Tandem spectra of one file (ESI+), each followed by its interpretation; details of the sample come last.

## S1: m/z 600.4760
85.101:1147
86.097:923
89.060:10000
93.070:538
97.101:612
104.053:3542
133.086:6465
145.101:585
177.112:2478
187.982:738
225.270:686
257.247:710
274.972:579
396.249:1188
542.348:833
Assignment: Low-mass fragments fit 145.101 C11H13+, 133.086 C6H13O3+, 97.101 C7H13+, 93.070 C7H9+, 89.060 C4H9O2+, 86.097 C5H12N+, 85.101 C6H13+. Often a marker: 133.086 (polyethylene glycol unit), 89.060 (polyethylene glycol unit); isomers are possible. No confident formula. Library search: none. Elutes at 328 s.

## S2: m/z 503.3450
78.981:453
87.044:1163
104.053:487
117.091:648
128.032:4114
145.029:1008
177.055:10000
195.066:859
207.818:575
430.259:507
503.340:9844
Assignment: Low-mass fragments fit 117.091 C6H13O2+, 87.044 C4H7O2+. No confident formula. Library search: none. Elutes at 329 s.

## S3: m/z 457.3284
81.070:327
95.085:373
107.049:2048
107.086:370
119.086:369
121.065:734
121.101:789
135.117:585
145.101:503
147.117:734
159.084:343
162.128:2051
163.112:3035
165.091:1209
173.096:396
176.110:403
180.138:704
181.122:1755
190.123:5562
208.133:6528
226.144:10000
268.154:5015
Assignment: Low-mass fragments fit 162.128 C11H16N+, 147.117 C11H15+, 145.101 C11H13+, 135.117 C10H15+, 121.101 C9H13+, 121.065 C8H9O+. Tentative formulas, best first: C24H45N2O6+ (score 0.22, explains 97%). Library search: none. Elutes at 329 s.

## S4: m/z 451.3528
81.070:372
86.097:4641 (C5H12N+)
90.055:293
95.085:285
109.101:223
118.086:345
132.102:580 (C6H14NO2+)
143.118:267
189.123:341
226.899:284
243.210:217
261.221:325
306.278:309
334.310:10000 (C22H40NO+)
348.327:551 (C23H42NO+)
362.306:2722 (C23H40NO2+)
Assignment: Ion C26H47N2O4+, likely [M+H]+ of C26H46N2O4; structure open. (p = 0.89). Elutes at 330 s.

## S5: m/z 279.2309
79.054:798 (C6H7+)
81.070:9551 (C6H9+)
83.086:760 (C6H11+)
85.101:2522 (C6H13+)
91.054:748 (C7H7+)
93.070:1103 (C7H9+)
95.086:10000 (C7H11+)
97.101:457 (C7H13+)
105.070:549 (C8H9+)
107.085:1099 (C8H11+)
109.101:3833 (C8H13+)
113.096:2698 (C7H13O+)
119.086:388
121.101:1111 (C9H13+)
123.117:2175 (C9H15+)
131.086:970 (C10H11+)
133.101:1591 (C10H13+)
135.117:1151 (C10H15+)
137.133:1556 (C10H17+)
145.102:507 (C11H13+)
147.117:513 (C11H15+)
149.023:8110
149.096:428 (C10H13O+)
149.133:1001 (C11H17+)
151.112:372
151.148:654 (C11H19+)
159.117:672
163.148:469 (C12H19+)
173.133:1169
187.148:373
195.138:348
209.153:395
219.057:442
243.210:406 (C18H27+)
261.222:605 (C18H29O+)
279.231:5503 (C18H31O2+ (precursor))
Assignment: Likely the lipid FA 18:3 (C18H30O2, [M+H]+). (p = 0.81). Elutes at 331 s.

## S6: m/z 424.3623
79.055:570 (C6H7+)
81.070:3672 (C6H9+)
83.086:790 (C6H11+)
85.101:1788 (C6H13+)
89.060:10000
93.070:837 (C7H9+)
95.086:5171 (C7H11+)
97.101:903 (C7H13+)
105.070:508 (C8H9+)
107.086:1992 (C8H11+)
109.101:2915 (C8H13+)
119.086:751 (C9H11+)
121.101:1711 (C9H13+)
123.117:1150 (C9H15+)
133.086:7012
135.117:951 (C10H15+)
135.144:481
137.097:588 (C9H13O+)
147.117:691 (C11H15+)
149.133:696 (C11H17+)
163.148:942 (C12H19+)
164.152:684
177.113:734
177.164:663 (C13H21+)
191.180:744 (C14H23+)
192.183:709
239.149:2573 (C10H23O6+)
274.853:552
299.275:566
317.282:1865
325.237:548
334.312:900 (C22H40NO+)
335.294:518 (C22H39O2+)
383.219:769
407.334:2177
424.360:3503 (C22H50NO6+ (precursor))
Assignment: Likely Laureth-5, CCCCCCCCCCCCOCCOCCOCCOCCOCCO or a close isomer (C22H46O6, [M+NH4]+). (p = 0.72). Elutes at 331 s.
Structure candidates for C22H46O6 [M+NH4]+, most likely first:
- Laureth-5, CCCCCCCCCCCCOCCOCCOCCOCCOCCO (0.18)
- CCCCCCCCCCC(C)OCCOCCOCCOCCOCCO (0.08)
- CCCCCCCCCC(CC)OCCOCCOCCOCCOCCO (0.05)
- none of these (0.69)

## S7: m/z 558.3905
81.070:88
84.045:590 (C4H6NO+)
86.097:2122 (C5H12N+)
87.100:338
95.085:56
101.071:117 (C4H9N2O+)
104.053:251
105.070:58
109.101:65
112.112:114 (C7H14N+)
119.085:67
120.081:1572 (C8H10N+)
121.102:74
130.050:2013 (C5H8NO3+)
136.076:1614 (C8H10NO+)
137.079:527
143.852:64
146.117:77
147.077:2559 (C5H11N2O3+)
165.055:226 (C9H9O3+)
172.134:228 (C9H18NO2+)
182.081:244 (C9H12NO3+)
183.085:89
248.164:57
285.216:90
286.221:130
333.170:112 (C19H25O5+)
348.327:225 (C23H42NO+)
349.329:321
356.429:61
377.326:71
399.309:283
408.274:68
525.743:63
541.359:93
558.389:10000 (C32H52N3O5+ (precursor))
Assignment: Ion C32H52N3O5+, likely [M+H]+ of C32H51N3O5; structure open. (p = 0.75). Elutes at 331 s.
Structure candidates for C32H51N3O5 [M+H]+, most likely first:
- CCCCCCCCC=CCCCCCCCC(=O)NC(Cc1ccccc1)C(=O)NC(CCC(N)=O)C(=O)O (in silico) (0.09)
- CCCCCCCCC=CCCCCCCCC(=O)NC(CCC(N)=O)C(=O)NC(Cc1ccccc1)C(=O)O (in silico) (0.06)
- none of these (0.85)

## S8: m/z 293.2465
79.054:741 (C6H7+)
81.070:8228 (C6H9+)
83.086:1051 (C6H11+)
91.054:448 (C7H7+)
93.070:1733 (C7H9+)
95.049:2412 (C6H7O+)
95.086:10000 (C7H11+)
105.070:692 (C8H9+)
107.086:1525 (C8H11+)
109.101:4375 (C8H13+)
119.085:849 (C9H11+)
121.101:1681 (C9H13+)
123.117:2327 (C9H15+)
131.085:948 (C10H11+)
133.101:820 (C10H13+)
135.117:1693 (C10H15+)
137.133:1432 (C10H17+)
145.101:1295 (C11H13+)
147.117:758 (C11H15+)
149.096:1041 (C10H13O+)
149.133:948 (C11H17+)
151.112:3398 (C10H15O+)
151.148:754 (C11H19+)
159.116:1356 (C12H15+)
161.133:929 (C12H17+)
163.112:1420 (C11H15O+)
163.148:728 (C12H19+)
165.128:682 (C11H17O+)
173.132:1306
177.128:1087 (C12H17O+)
187.148:762
223.133:817
243.211:1012 (C18H27+)
261.221:1373 (C18H29O+)
275.200:1322
293.247:2844 (C19H33O2+ (precursor))
Assignment: Tentatively the lipid FA 18:3 methyl ester (C19H32O2, [M+H]+). (p = 0.53). Elutes at 331 s.

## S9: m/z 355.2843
79.054:750 (C6H7+)
81.070:4421 (C6H9+)
83.086:1340 (C6H11+)
85.101:241 (C6H13+)
91.054:615 (C7H7+)
93.070:1113 (C7H9+)
95.086:4192 (C7H11+)
97.065:393 (C6H9O+)
97.101:1015 (C7H13+)
99.081:231 (C6H11O+)
105.070:461 (C8H9+)
107.086:1021 (C8H11+)
109.101:3115 (C8H13+)
111.081:269 (C7H11O+)
111.117:376 (C8H15+)
119.086:836 (C9H11+)
121.101:2012 (C9H13+)
123.117:1801 (C9H15+)
133.101:1436 (C10H13+)
135.117:1215 (C10H15+)
137.096:193 (C9H13O+)
137.133:729 (C10H17+)
147.117:907 (C11H15+)
149.133:1154 (C11H17+)
151.148:555 (C11H19+)
161.133:1349 (C12H17+)
163.148:1096 (C12H19+)
165.164:494 (C12H21+)
175.148:1043 (C13H19+)
177.164:214 (C13H21+)
179.179:357 (C13H23+)
189.164:491 (C14H21+)
245.226:3081 (C18H29+)
263.237:3069 (C18H31O+)
337.273:1827 (C21H37O3+)
355.282:10000 (C21H39O4+ (precursor))
Assignment: Ion C21H39O4+, likely [M+H]+ of C21H38O4; structure open. (p = 0.96). Elutes at 333 s.

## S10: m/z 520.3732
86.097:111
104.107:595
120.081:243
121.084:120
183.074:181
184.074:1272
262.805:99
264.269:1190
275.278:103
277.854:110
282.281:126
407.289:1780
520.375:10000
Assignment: Low-mass fragments fit 120.081 C8H10N+, 104.107 C5H14NO+, 86.097 C5H12N+. Often a marker: 104.107 (choline); isomers are possible. No confident formula. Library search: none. Elutes at 333 s.

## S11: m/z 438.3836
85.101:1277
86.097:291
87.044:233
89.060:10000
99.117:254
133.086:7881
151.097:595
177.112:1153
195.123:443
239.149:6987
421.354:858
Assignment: Low-mass fragments fit 133.086 C6H13O3+, 89.060 C4H9O2+, 85.101 C6H13+. Often a marker: 133.086 (polyethylene glycol unit), 89.060 (polyethylene glycol unit); isomers are possible. No confident formula. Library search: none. Elutes at 334 s.

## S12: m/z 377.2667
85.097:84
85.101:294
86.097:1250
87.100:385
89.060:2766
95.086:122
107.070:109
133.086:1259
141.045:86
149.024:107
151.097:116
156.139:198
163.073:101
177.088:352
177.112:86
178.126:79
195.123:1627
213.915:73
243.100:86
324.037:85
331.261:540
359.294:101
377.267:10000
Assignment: Losses from the precursor: CH2O2 to 331.261. Low-mass fragments fit 156.139 C9H18NO+, 89.060 C4H9O2+, 86.097 C5H12N+, 85.101 C6H13+. Often a marker: 89.060 (polyethylene glycol unit), 86.097 (leucine or isoleucine immonium); isomers are possible. No confident formula. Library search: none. Elutes at 334 s.

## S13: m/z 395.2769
81.070:1399 (C6H9+)
83.086:4041 (C6H11+)
85.101:312 (C6H13+)
89.060:1608
90.063:380
93.070:320 (C7H9+)
95.086:1061 (C7H11+)
97.101:671 (C7H13+)
105.070:399 (C8H9+)
107.086:580 (C8H11+)
109.101:846 (C8H13+)
119.086:425 (C9H11+)
121.101:653 (C9H13+)
123.117:441 (C9H15+)
133.086:767
133.101:492 (C10H13+)
135.117:766 (C10H15+)
145.101:500 (C11H13+)
147.117:1522 (C11H15+)
149.132:649 (C11H17+)
159.117:635 (C12H15+)
161.133:1049 (C12H17+)
163.148:362 (C12H19+)
173.132:574 (C13H17+)
175.148:371 (C13H19+)
187.149:612 (C14H19+)
195.123:1478 (C8H19O5+)
196.126:853
201.164:743 (C15H21+)
203.180:410 (C15H23+)
213.164:457 (C16H21+)
215.179:481 (C16H23+)
255.211:894 (C19H27+)
297.257:803
311.272:395
395.278:10000 (C21H40NaO5+ (precursor))
Assignment: Ion C21H40NaO5+, likely [M+Na]+ of C21H40O5; structure open. This scan alone may not settle the call. (p = 0.85). Elutes at 335 s.

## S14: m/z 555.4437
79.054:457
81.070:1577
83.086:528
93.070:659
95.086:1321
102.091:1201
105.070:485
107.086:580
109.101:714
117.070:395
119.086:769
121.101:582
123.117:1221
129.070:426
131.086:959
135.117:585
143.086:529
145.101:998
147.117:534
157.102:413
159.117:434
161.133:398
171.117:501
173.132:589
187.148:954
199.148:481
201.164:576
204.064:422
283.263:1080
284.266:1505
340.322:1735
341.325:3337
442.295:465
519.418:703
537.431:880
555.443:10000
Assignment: Low-mass fragments fit 173.132 C13H17+, 171.117 C13H15+, 161.133 C12H17+, 159.117 C12H15+, 157.102 C12H13+, 147.117 C11H15+, 145.101 C11H13+, 143.086 C11H11+, 135.117 C10H15+, 131.086 C10H11+, 129.070 C10H9+, 123.117 C9H15+, 121.101 C9H13+, 119.086 C9H11+, 117.070 C9H9+, 109.101 C8H13+, 107.086 C8H11+, 105.070 C8H9+, 95.086 C7H11+, 93.070 C7H9+, 83.086 C6H11+, 81.070 C6H9+, 79.054 C6H7+. No confident formula. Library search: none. Elutes at 336 s.

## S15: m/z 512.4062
84.045:2522 (C4H6NO+)
86.097:2607 (C5H12N+)
101.071:377
116.071:306
130.050:275
144.066:9019 (C6H10NO3+)
161.092:10000 (C6H13N2O3+)
256.263:265
283.264:220
447.348:231
512.410:765 (C28H54N3O5+ (precursor))
Assignment: Ion formula probably C28H54N3O5+. This ion alone may not settle the call. (p = 0.63). Elutes at 336 s.

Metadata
Sample origin: Zea mays
Instrument: Q-Exactive
Preparation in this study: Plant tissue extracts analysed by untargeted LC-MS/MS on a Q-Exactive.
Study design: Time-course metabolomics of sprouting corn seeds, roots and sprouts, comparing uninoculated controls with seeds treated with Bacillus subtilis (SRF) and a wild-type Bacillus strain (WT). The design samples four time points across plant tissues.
Time: time point T1
Material: seed
Treatment: uninoculated control
Study: Corn Time Laps II
Tags: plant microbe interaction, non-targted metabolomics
